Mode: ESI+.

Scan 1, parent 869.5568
strong (>30%): 533.2551 [C33H33N4O3+] 592.2686 [C35H36N4O5+•] 593.2762 [C35H37N4O5+] 869.5584 [precursor]
medium (5-30%): 81.0701 [C6H9+] 459.2206 460.2266 [C32H30NO2+] 461.2345
weak (<5%): 91.9046 95.0859 [C7H11+] 97.1016 159.0722 210.2480 433.2395 505.2269 519.2405 [C32H31N4O3+] 549.4923 550.4930 728.9066 800.5531
Which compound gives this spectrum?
Ion formula probably C55H73N4O5+. Confidence 0.51. Retention time: 675 s.
Chance of each structure for C55H72N4O5 [M+H]+: C=Cc1c(C)c2cc3nc(c4c5[nH]c(cc6nc(cc1[nH]2)C(C)=C6CC)c(C)c5C(=O)C4C(=O)OC)C(CCC(=O)OCC=C(C)CCC=C(C)CCCC(C)CCCC(C)C)C3C (in silico): 0.13 | other: 0.87

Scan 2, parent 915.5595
strong (>30%): 545.2181 [C31H30N4NaO4+] 605.2404 [C33H34N4NaO6+]
medium (5-30%): 178.8613 201.8786 499.2128 517.2238 529.2264 573.2146 [C34H32NNaO6+•] 577.2464 [C34H33N4O5+] 605.3270 637.2651 819.1545 869.2676
weak (<5%): 95.0851 [C7H11+]
Which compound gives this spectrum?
Ion formula probably C54H76N4NaO7+. Another ion of the same compound would help confirm this. Confidence 0.64. Retention time: 676 s.

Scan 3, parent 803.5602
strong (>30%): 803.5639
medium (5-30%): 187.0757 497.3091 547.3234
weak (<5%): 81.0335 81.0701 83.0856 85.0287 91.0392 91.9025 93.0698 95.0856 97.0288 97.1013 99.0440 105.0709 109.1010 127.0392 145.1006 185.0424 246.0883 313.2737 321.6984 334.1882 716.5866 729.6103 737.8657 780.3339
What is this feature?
Low-mass fragments fit 127.0392 C6H7O3+, 109.1010 C8H13+, 97.1013 C7H13+, 97.0288 C5H5O2+, 95.0856 C7H11+, 93.0698 C7H9+, 91.0392 C3H7O3+, 85.0287 C4H5O2+, 83.0856 C6H11+, 81.0701 C6H9+, 81.0335 C5H5O+. Retention time: 676 s.

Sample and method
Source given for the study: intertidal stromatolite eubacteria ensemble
MS platform: Q Exactive
Preparation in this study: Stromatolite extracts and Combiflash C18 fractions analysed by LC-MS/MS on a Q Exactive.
Flag: 1
Setting: intertidal pool
Material: stromatolite
Dataset: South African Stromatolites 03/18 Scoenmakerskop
